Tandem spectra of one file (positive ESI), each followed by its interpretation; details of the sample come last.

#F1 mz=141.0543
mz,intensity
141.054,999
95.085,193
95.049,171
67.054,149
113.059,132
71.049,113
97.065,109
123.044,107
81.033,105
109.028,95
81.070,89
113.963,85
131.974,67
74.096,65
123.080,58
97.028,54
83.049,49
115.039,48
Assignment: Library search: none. No confident formula. Neutral losses: CO to 113.059, CO2 to 97.065, CH2O2 to 95.049, C2H2O3 to 67.054. By mass alone: 123.044 C7H7O2+, 115.039 C5H7O3+, 113.059 C6H9O2+, 109.028 C6H5O2+, 97.065 C6H9O+, 97.028 C5H5O2+, 95.049 C6H7O+, 83.049 C5H7O+, 81.070 C6H9+, 81.033 C5H5O+, 74.096 C4H12N+, 71.049 C4H7O+, 67.054 C5H7+. tR 0.9 min.

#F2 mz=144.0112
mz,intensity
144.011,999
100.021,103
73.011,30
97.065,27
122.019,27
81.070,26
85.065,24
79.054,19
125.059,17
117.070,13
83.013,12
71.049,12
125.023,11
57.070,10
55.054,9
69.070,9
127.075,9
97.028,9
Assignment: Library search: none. No confident formula. Neutral losses: CO2 to 100.021. By mass alone: 97.028 C5H5O2+, 83.013 C4H3O2+. tR 0.8 min.

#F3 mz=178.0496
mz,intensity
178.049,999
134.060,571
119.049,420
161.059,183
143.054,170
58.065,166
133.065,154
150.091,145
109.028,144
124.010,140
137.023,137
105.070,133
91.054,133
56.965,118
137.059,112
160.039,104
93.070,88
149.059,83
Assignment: Composition C9H8NO3+; not identified further. A better scan would help confirm this. tR 0.8 min.

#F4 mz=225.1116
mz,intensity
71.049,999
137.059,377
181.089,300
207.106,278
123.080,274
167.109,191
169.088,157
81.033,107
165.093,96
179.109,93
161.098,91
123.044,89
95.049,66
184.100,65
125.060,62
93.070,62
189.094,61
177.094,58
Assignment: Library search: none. No confident formula. By mass alone: 125.060 C7H9O2+, 123.080 C8H11O+, 123.044 C7H7O2+, 95.049 C6H7O+, 93.070 C7H9+, 81.033 C5H5O+, 71.049 C4H7O+. tR 0.7 min.

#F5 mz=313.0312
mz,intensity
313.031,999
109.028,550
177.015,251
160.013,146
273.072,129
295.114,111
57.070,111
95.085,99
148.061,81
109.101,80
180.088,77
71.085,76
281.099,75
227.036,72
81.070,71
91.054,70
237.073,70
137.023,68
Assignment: Ion C14H10NaO7+, likely [M+Na]+ of C14H10O7; structure open. tR 0.7 min.

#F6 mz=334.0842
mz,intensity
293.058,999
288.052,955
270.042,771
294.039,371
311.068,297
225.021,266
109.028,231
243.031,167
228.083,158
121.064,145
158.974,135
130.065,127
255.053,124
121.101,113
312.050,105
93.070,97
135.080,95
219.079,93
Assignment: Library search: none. No confident formula. By mass alone: 135.080 C9H11O+, 130.065 C9H8N+, 121.064 C8H9O+, 109.028 C6H5O2+, 93.070 C7H9+. tR 0.7 min.

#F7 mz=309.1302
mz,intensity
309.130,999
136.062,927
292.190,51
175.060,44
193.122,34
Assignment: Ion formula probably C14H22NaO6+. Another ion of the same compound would help confirm this. tR 0.9 min.

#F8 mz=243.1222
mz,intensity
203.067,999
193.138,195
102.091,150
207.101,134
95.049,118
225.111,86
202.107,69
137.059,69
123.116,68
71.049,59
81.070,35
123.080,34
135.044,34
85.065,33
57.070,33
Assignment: Ion C12H19O5+, likely [M+H]+ of C12H18O5; structure open. Some main peaks are unassigned, so the spectrum may be mixed. tR 0.9 min.

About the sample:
Source: Alternaria
Acquired on: Q Exactive
Run details: material: fungal culture extract; method: C18 reverse phase, positive ESI, Q Exactive; extract: ethyl acetate; time: 3 weeks
Project: Chemical and Genetic Fungal Diversity
